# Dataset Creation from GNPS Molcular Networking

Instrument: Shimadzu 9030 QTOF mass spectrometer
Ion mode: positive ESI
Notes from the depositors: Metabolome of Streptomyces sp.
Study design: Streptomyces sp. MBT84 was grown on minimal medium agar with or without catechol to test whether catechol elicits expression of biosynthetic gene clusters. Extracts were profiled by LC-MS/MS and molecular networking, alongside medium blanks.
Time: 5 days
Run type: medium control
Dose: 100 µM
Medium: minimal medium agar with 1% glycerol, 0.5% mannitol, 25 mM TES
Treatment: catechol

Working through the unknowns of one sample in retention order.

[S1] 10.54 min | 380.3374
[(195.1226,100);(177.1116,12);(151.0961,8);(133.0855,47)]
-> [M+NH4]+ of C20H42O5; a weak lead is 3,6,9,12-Tetraoxatetracosan-1-ol, CCCCCCCCCCCCOCCOCCOCCOCCO or something close to it. Likely class: Organooxygen compounds.
Fragment ions: 195.1226 C8H19O5+; 151.0961 C6H15O4+
Structure candidates for C20H42O5 [M+NH4]+, most likely first: 0.57 3,6,9,12-Tetraoxatetracosan-1-ol, CCCCCCCCCCCCOCCOCCOCCOCCO; 0.06 2-[2-[2-[2-(5-methylundecoxy)ethoxy]ethoxy]ethoxy]ethanol, CCCCCCC(C)CCCCOCCOCCOCCOCCO; 0.05 2-[2-[2-[2-(3-methylundecoxy)ethoxy]ethoxy]ethoxy]ethanol, CCCCCCCCC(C)CCOCCOCCOCCOCCO; 0.04 2-[2-[2-[2-(10-methylundecoxy)ethoxy]ethoxy]ethoxy]ethanol, CC(C)CCCCCCCCCOCCOCCOCCOCCO; 0.28 something else

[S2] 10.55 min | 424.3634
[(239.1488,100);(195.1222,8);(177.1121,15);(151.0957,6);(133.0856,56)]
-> Likely Laureth-5, CCCCCCCCCCCCOCCOCCOCCOCCOCCO or a close isomer (C22H46O6, [M+NH4]+). Likely class: Organooxygen compounds.
Fragment ions: 239.1488 C10H23O6+; 195.1222 C8H19O5+; 151.0957 C6H15O4+
Structure candidates for C22H46O6 [M+NH4]+, most likely first: 0.44 Laureth-5, CCCCCCCCCCCCOCCOCCOCCOCCOCCO; 0.17 CCCCCCCCCCC(C)OCCOCCOCCOCCOCCO; 0.04 CCCCCCCCCC(CC)OCCOCCOCCOCCOCCO; 0.03 CCCCCCCC(CCCC)OCCOCCOCCOCCOCCO; 0.32 something else

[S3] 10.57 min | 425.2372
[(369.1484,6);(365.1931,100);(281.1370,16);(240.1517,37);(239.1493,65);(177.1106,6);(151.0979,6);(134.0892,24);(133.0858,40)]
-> By mass alone: 151.0979 C7H11N4+, 133.0858 C6H13O3+. Commonly read as 133.0858 (polyethylene glycol unit), though other structures fit.

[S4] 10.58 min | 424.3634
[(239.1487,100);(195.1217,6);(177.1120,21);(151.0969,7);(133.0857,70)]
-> Likely Laureth-5, CCCCCCCCCCCCOCCOCCOCCOCCOCCO or a close isomer (C22H46O6, [M+NH4]+). Likely class: Organooxygen compounds.
Fragment ions: 239.1487 C10H23O6+; 195.1217 C8H19O5+; 151.0969 C6H15O4+
Structure candidates for C22H46O6 [M+NH4]+, most likely first: 0.44 Laureth-5, CCCCCCCCCCCCOCCOCCOCCOCCOCCO; 0.17 CCCCCCCCCCC(C)OCCOCCOCCOCCOCCO; 0.04 CCCCCCCCCC(CC)OCCOCCOCCOCCOCCO; 0.03 CCCCCCCC(CCCC)OCCOCCOCCOCCOCCO; 0.32 something else

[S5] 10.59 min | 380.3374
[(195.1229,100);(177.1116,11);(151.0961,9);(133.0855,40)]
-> [M+NH4]+ of C20H42O5; a weak lead is 3,6,9,12-Tetraoxatetracosan-1-ol, CCCCCCCCCCCCOCCOCCOCCOCCO or something close to it. Likely class: Organooxygen compounds.
Fragment ions: 195.1229 C8H19O5+; 151.0961 C6H15O4+
Structure candidates for C20H42O5 [M+NH4]+, most likely first: 0.57 3,6,9,12-Tetraoxatetracosan-1-ol, CCCCCCCCCCCCOCCOCCOCCOCCO; 0.06 2-[2-[2-[2-(5-methylundecoxy)ethoxy]ethoxy]ethoxy]ethanol, CCCCCCC(C)CCCCOCCOCCOCCOCCO; 0.05 2-[2-[2-[2-(3-methylundecoxy)ethoxy]ethoxy]ethoxy]ethanol, CCCCCCCCC(C)CCOCCOCCOCCOCCO; 0.04 2-[2-[2-[2-(10-methylundecoxy)ethoxy]ethoxy]ethoxy]ethanol, CC(C)CCCCCCCCCOCCOCCOCCOCCO; 0.28 something else

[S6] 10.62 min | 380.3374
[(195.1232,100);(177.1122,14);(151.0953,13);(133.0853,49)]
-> [M+NH4]+ of C20H42O5; a weak lead is 3,6,9,12-Tetraoxatetracosan-1-ol, CCCCCCCCCCCCOCCOCCOCCOCCO or something close to it. Likely class: Organooxygen compounds.
Fragment ions: 195.1232 C8H19O5+
Structure candidates for C20H42O5 [M+NH4]+, most likely first: 0.56 3,6,9,12-Tetraoxatetracosan-1-ol, CCCCCCCCCCCCOCCOCCOCCOCCO; 0.06 2-[2-[2-[2-(5-methylundecoxy)ethoxy]ethoxy]ethoxy]ethanol, CCCCCCC(C)CCCCOCCOCCOCCOCCO; 0.05 2-[2-[2-[2-(3-methylundecoxy)ethoxy]ethoxy]ethoxy]ethanol, CCCCCCCCC(C)CCOCCOCCOCCOCCO; 0.04 2-[2-[2-[2-(10-methylundecoxy)ethoxy]ethoxy]ethoxy]ethanol, CC(C)CCCCCCCCCOCCOCCOCCOCCO; 0.29 something else

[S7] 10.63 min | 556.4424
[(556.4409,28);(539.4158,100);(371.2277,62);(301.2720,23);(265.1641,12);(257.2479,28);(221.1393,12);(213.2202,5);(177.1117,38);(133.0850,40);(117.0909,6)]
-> [M+NH4]+ of C28H58O9; a weak lead is Octaethylene glycol monododecyl ether, CCCCCCCCCCCCOCCOCCOCCOCCOCCOCCOCCOCCO or something close to it. Likely class: Organooxygen compounds.
Fragment ions: 556.4409 C28H62NO9+ (precursor); 539.4158 C28H59O9+ (loss of NH3); 371.2277 C16H35O9+; 265.1641 C12H25O6+; 257.2479 C16H33O2+; 213.2202 C14H29O+; 177.1117 C8H17O4+; 133.0850 C6H13O3+; 117.0909 C6H13O2+
Structure candidates for C28H58O9 [M+NH4]+, most likely first: 0.67 Octaethylene glycol monododecyl ether, CCCCCCCCCCCCOCCOCCOCCOCCOCCOCCOCCOCCO; 0.33 something else

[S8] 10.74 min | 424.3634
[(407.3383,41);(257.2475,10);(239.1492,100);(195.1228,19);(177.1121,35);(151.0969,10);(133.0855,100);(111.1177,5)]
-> Likely Laureth-5, CCCCCCCCCCCCOCCOCCOCCOCCOCCO or a close isomer (C22H46O6, [M+NH4]+). Likely class: Organooxygen compounds.
Fragment ions: 239.1492 C10H23O6+; 195.1228 C8H19O5+; 151.0969 C6H15O4+; 111.1177 C8H15+
Structure candidates for C22H46O6 [M+NH4]+, most likely first: 0.43 Laureth-5, CCCCCCCCCCCCOCCOCCOCCOCCOCCO; 0.17 CCCCCCCCCCC(C)OCCOCCOCCOCCOCCO; 0.04 CCCCCCCCCC(CC)OCCOCCOCCOCCOCCO; 0.03 CCCCCCCC(CCCC)OCCOCCOCCOCCOCCO; 0.33 something else

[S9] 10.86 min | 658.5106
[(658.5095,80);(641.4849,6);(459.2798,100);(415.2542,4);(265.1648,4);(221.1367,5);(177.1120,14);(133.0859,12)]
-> Likely formula C33H68O11 ([M+NH4]+, ion C33H72NO11+).
Fragment ions: 658.5095 C33H72NO11+ (precursor); 641.4849 C33H69O11+ (loss of NH3); 459.2798 C20H43O11+; 415.2542 C18H39O10+; 265.1648 C12H25O6+; 177.1120 C8H17O4+; 133.0859 C6H13O3+
Structure candidates for C33H68O11 [M+NH4]+, most likely first: 0.28 CCCCCCCCCCCC(C)OCCOCCOCCOCCOCCOCCOCCOCCOCCOCCO; 0.10 C13-Alcohol-10-ethoxylate, CCCCCCCCCCCCCOCCOCCOCCOCCOCCOCCOCCOCCOCCOCCO; 0.62 something else

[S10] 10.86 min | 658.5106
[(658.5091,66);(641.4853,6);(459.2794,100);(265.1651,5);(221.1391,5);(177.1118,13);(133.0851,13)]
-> Likely formula C33H68O11 ([M+NH4]+, ion C33H72NO11+).
Fragment ions: 658.5091 C33H72NO11+ (precursor); 641.4853 C33H69O11+ (loss of NH3); 459.2794 C20H43O11+; 265.1651 C12H25O6+; 221.1391 C10H21O5+; 177.1118 C8H17O4+; 133.0851 C6H13O3+
Structure candidates for C33H68O11 [M+NH4]+, most likely first: 0.28 CCCCCCCCCCCC(C)OCCOCCOCCOCCOCCOCCOCCOCCOCCOCCO; 0.10 C13-Alcohol-10-ethoxylate, CCCCCCCCCCCCCOCCOCCOCCOCCOCCOCCOCCOCCOCCOCCO; 0.62 something else

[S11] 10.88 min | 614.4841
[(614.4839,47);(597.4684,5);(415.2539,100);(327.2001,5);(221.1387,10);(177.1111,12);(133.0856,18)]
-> Likely formula C31H64O10 ([M+NH4]+, ion C31H68NO10+).
Fragment ions: 614.4839 C31H68NO10+ (precursor); 415.2539 C18H39O10+; 327.2001 C14H31O8+; 221.1387 C10H21O5+; 177.1111 C8H17O4+; 133.0856 C6H13O3+
Structure candidates for C31H64O10 [M+NH4]+, most likely first: 0.05 CCCCCCCCCCCCCOCCOCCOCCOCCOCCOCCOCCOCCOCCO; 0.05 CCCCCCCC(CCCCC)OCCOCCOCCOCCOCCOCCOCCOCCOCCO; 0.03 CCCCCCCCCCCC(C)OCCOCCOCCOCCOCCOCCOCCOCCOCCO (in silico); 0.87 something else

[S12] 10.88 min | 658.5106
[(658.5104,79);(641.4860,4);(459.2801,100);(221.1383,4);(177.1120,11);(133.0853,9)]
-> Likely formula C33H68O11 ([M+NH4]+, ion C33H72NO11+).
Fragment ions: 658.5104 C33H72NO11+ (precursor); 459.2801 C20H43O11+; 221.1383 C10H21O5+; 177.1120 C8H17O4+; 133.0853 C6H13O3+
Structure candidates for C33H68O11 [M+NH4]+, most likely first: 0.28 CCCCCCCCCCCC(C)OCCOCCOCCOCCOCCOCCOCCOCCOCCOCCO; 0.10 C13-Alcohol-10-ethoxylate, CCCCCCCCCCCCCOCCOCCOCCOCCOCCOCCOCCOCCOCCOCCO; 0.62 something else

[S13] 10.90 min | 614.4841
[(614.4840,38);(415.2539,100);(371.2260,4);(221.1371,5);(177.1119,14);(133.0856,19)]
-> Likely formula C31H64O10 ([M+NH4]+, ion C31H68NO10+).
Fragment ions: 614.4840 C31H68NO10+ (precursor); 415.2539 C18H39O10+; 371.2260 C16H35O9+; 177.1119 C8H17O4+; 133.0856 C6H13O3+
Structure candidates for C31H64O10 [M+NH4]+, most likely first: 0.05 CCCCCCCCCCCCCOCCOCCOCCOCCOCCOCCOCCOCCOCCO; 0.05 CCCCCCCC(CCCCC)OCCOCCOCCOCCOCCOCCOCCOCCOCCO; 0.03 CCCCCCCCCCCC(C)OCCOCCOCCOCCOCCOCCOCCOCCOCCO (in silico); 0.87 something else

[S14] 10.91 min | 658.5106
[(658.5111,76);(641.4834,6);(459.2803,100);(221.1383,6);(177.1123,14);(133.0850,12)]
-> Likely formula C33H68O11 ([M+NH4]+, ion C33H72NO11+).
Fragment ions: 658.5111 C33H72NO11+ (precursor); 641.4834 C33H69O11+ (loss of NH3); 459.2803 C20H43O11+; 221.1383 C10H21O5+; 177.1123 C8H17O4+; 133.0850 C6H13O3+
Structure candidates for C33H68O11 [M+NH4]+, most likely first: 0.28 CCCCCCCCCCCC(C)OCCOCCOCCOCCOCCOCCOCCOCCOCCOCCO; 0.10 C13-Alcohol-10-ethoxylate, CCCCCCCCCCCCCOCCOCCOCCOCCOCCOCCOCCOCCOCCOCCO; 0.62 something else

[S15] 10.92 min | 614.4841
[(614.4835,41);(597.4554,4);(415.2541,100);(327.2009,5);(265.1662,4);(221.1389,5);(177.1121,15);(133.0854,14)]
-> Likely formula C31H64O10 ([M+NH4]+, ion C31H68NO10+).
Fragment ions: 614.4835 C31H68NO10+ (precursor); 597.4554 C31H65O10+ (loss of NH3); 415.2541 C18H39O10+; 327.2009 C14H31O8+; 221.1389 C10H21O5+; 177.1121 C8H17O4+; 133.0854 C6H13O3+
Structure candidates for C31H64O10 [M+NH4]+, most likely first: 0.05 CCCCCCCCCCCCCOCCOCCOCCOCCOCCOCCOCCOCCOCCO; 0.05 CCCCCCCC(CCCCC)OCCOCCOCCOCCOCCOCCOCCOCCOCCO; 0.03 CCCCCCCCCCCC(C)OCCOCCOCCOCCOCCOCCOCCOCCOCCO (in silico); 0.87 something else
